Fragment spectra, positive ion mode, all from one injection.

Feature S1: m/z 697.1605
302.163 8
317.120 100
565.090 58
Tentative formulas, best first: C24H34N4O18P+ (100% of fragment height). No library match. RT = 2854 s CE 35.

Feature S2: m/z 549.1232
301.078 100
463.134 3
Ion formula probably C25H25O14+. RT = 3127 s CE 35.
Peaks:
301.078 = C9H17O11+
Possible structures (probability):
Peonidin 3-(6''-malonyl-glucoside), COc1cc(-c2[o+]c3cc(O)cc(O)c3cc2OC2OC(COC(=O)CC(=O)O)C(O)C(O)C2O)ccc1O as [M]+, p=18%
Chrysoeriol 7-O-(6''-malonyl-glucoside), COc1cc(-c2cc(=O)c3c(O)cc(OC4OC(COC(=O)CC(=O)O)C(O)C(O)C4O)cc3o2)ccc1O as [M+H]+, p=7%
COc1c(OC2OC(COC(=O)CC(=O)O)C(O)C(O)C2O)cc2oc(-c3ccc(O)cc3)cc(=O)c2c1O as [M+H]+, p=5%
COc1c(OC2OC(COC(=O)CC(=O)O)C(O)C(O)C2O)cc2occ(-c3ccc(O)cc3)c(=O)c2c1O as [M+H]+, p=5%
Luteolin 4'-methyl ether 7-(6''-malonylglucoside), COc1ccc(-c2cc(=O)c3c(O)cc(OC4OC(COC(=O)CC(=O)O)C(O)C(O)C4O)cc3o2)cc1O as [M+H]+, p=4%
none of these, p=61%

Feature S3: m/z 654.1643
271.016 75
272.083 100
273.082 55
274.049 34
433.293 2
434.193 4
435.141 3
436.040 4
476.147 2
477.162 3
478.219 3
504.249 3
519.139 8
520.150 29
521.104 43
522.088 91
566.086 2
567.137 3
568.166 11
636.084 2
Losses from the precursor: C3H2O3 to 568.166. Tentative formulas, best first: C21H37NO20P+ (89% of fragment height). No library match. RT = 2888 s CE 35.

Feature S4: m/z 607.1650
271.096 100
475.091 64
Tentative formulas, best first: C22H32N4O14P+ (100% of fragment height). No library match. RT = 3119 s CE 35.

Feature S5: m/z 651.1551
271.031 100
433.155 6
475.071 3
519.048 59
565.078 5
Tentative formulas, best first: C22H36O20P+ (96% of fragment height). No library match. RT = 2935 s CE 35.

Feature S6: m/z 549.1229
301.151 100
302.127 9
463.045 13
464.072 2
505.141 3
Ion formula probably C25H25O14+. This scan alone may not settle the call. RT = 3100 s CE 35.

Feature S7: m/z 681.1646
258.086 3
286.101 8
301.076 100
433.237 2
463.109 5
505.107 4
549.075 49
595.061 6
Tentative formulas, best first: C24H34N4O17P+ (89% of fragment height). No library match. RT = 3094 s CE 35.

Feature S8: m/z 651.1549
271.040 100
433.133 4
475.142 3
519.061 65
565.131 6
Tentative formulas, best first: C23H32N4O16P+ (96% of fragment height). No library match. RT = 3083 s CE 35.

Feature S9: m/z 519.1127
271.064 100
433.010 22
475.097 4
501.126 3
Ion formula probably C24H23O13+. This scan alone may not settle the call. RT = 3015 s CE 35.

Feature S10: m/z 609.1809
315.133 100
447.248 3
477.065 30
Ion formula probably C28H33O15+. This scan alone may not settle the call. Some main peaks are unassigned, so the spectrum may be mixed. RT = 3013 s CE 35.

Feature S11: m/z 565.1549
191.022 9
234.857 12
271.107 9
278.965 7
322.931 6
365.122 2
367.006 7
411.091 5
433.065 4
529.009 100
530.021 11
Ion formula probably C26H29O14+. This scan alone may not settle the call. Some main peaks are unassigned, so the spectrum may be mixed. The spectrum may be mixed. RT = 2871 s CE 35.

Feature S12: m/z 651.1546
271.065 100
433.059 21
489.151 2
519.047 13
Tentative formulas, best first: C22H36O20P+ (94% of fragment height). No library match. RT = 2857 s CE 35.

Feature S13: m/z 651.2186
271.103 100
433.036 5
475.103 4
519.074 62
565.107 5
No formula scored well. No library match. The spectrum may be mixed. RT = 2894 s CE 35.

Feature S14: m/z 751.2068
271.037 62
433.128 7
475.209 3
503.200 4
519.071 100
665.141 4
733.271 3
Tentative formulas, best first: C28H40N4O18P+ (95% of fragment height). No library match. RT = 3117 s CE 35.

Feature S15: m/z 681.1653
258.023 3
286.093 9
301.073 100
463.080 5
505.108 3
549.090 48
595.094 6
Ion formula probably C30H33O18+. This scan alone may not settle the call. RT = 3041 s CE 35.

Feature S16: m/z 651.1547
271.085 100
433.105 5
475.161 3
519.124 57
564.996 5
Tentative formulas, best first: C23H32N4O16P+ (88% of fragment height). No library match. RT = 3009 s CE 35.

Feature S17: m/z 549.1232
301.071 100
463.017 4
Ion formula probably C25H25O14+. This scan alone may not settle the call. RT = 3123 s CE 35.
Peaks:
301.071 = C16H13O6+
Possible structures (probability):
Peonidin 3-(6''-malonyl-glucoside), COc1cc(-c2[o+]c3cc(O)cc(O)c3cc2OC2OC(COC(=O)CC(=O)O)C(O)C(O)C2O)ccc1O as [M]+, p=11%
Chrysoeriol 7-O-(6''-malonyl-glucoside), COc1cc(-c2cc(=O)c3c(O)cc(OC4OC(COC(=O)CC(=O)O)C(O)C(O)C4O)cc3o2)ccc1O as [M+H]+, p=4%
COc1c(OC2OC(COC(=O)CC(=O)O)C(O)C(O)C2O)cc2oc(-c3ccc(O)cc3)cc(=O)c2c1O as [M+H]+, p=3%
COc1c(OC2OC(COC(=O)CC(=O)O)C(O)C(O)C2O)cc2occ(-c3ccc(O)cc3)c(=O)c2c1O as [M+H]+, p=3%
Luteolin 4'-methyl ether 7-(6''-malonylglucoside), COc1ccc(-c2cc(=O)c3c(O)cc(OC4OC(COC(=O)CC(=O)O)C(O)C(O)C4O)cc3o2)cc1O as [M+H]+, p=3%
none of these, p=76%

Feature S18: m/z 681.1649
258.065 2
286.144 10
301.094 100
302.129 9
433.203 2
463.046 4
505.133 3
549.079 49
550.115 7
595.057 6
Ion formula probably C30H33O18+. This scan alone may not settle the call. RT = 2948 s CE 35.

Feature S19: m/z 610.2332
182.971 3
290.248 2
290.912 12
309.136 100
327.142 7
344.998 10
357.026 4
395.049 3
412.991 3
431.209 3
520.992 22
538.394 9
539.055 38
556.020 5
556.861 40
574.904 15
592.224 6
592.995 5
Ion formula probably C25H40NO16+. This scan alone may not settle the call. Some main peaks are unassigned, so the spectrum may be mixed. RT = 3088 s CE 35.

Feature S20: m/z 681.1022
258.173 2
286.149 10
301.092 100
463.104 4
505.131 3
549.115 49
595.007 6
Tentative formulas, best first: C20H30N2O22P+ (90% of fragment height). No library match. The spectrum may be mixed. RT = 2946 s CE 35.

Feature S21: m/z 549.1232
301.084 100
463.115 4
Ion formula probably C25H25O14+. This scan alone may not settle the call. RT = 3125 s CE 35.

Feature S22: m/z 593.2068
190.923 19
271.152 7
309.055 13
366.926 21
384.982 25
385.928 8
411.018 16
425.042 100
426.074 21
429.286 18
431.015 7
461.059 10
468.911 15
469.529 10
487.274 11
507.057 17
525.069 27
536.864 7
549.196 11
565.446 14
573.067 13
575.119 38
Ion formula probably C25H37O16+. This ion alone may not settle the call. Some main peaks are unassigned, so the spectrum may be mixed. RT = 3094 s CE 35.

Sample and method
Listed for the study as a whole: Petroselinum crispum, blank sample
Mass spectrometer: LTQ-FT (Thermo Fisher Scientific)
Sample: tissue: shoot; treatment: greenhouse grown; organism: Petroselinum crispum; cultivar: Paramount
Project: LC-MS analysis of parsley
Accession: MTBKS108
